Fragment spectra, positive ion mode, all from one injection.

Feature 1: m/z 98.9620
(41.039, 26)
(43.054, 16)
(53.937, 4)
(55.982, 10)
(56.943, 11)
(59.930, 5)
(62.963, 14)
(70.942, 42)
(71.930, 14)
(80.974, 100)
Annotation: Reads as inorganic or metal-containing ion.

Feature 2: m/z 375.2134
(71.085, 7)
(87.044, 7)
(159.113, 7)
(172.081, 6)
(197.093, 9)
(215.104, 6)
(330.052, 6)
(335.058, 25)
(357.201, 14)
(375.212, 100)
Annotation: The ion is C20H32NaO5+.

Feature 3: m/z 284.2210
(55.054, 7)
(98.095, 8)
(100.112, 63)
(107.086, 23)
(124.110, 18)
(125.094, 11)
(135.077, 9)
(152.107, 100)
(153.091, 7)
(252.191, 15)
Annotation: Main product ions: 152.107 C9H14NO+, 107.086 C8H11+, 100.112 C6H14N+. Likely formula C16H29NO3 ([M+H]+, ion C16H30NO3+). Likely class: Fatty Acyls.

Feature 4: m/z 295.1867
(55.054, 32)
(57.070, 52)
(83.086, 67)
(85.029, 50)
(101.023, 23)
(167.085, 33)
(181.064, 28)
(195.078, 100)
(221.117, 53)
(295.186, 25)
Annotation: Small ions: 83.086 C6H11+, 57.070 C4H9+, 55.054 C4H7+.

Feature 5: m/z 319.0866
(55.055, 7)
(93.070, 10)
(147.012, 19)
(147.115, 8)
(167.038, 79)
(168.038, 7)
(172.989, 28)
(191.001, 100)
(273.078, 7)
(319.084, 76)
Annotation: Small ions: 93.070 C7H9+.

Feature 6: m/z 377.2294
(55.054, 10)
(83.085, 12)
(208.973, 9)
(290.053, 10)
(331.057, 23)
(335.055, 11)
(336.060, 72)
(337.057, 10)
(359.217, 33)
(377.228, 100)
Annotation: Best ion formula, uncertain: C20H34NaO5+.

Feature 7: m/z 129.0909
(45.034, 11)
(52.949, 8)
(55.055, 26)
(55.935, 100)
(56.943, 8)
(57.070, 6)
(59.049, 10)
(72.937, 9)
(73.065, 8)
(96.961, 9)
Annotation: Likely formula C7H12O2 ([M+H]+, ion C7H13O2+). Much of the strong signal is not assigned to this ion.

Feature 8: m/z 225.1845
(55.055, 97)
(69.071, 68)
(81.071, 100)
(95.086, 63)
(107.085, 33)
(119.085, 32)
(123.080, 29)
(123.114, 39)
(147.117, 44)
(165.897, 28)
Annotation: The ion is C14H25O2+.

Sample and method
Organism or sample type: Homo sapiens
Mass spectrometer: 6545 Q-TOF LC/MS
Dataset: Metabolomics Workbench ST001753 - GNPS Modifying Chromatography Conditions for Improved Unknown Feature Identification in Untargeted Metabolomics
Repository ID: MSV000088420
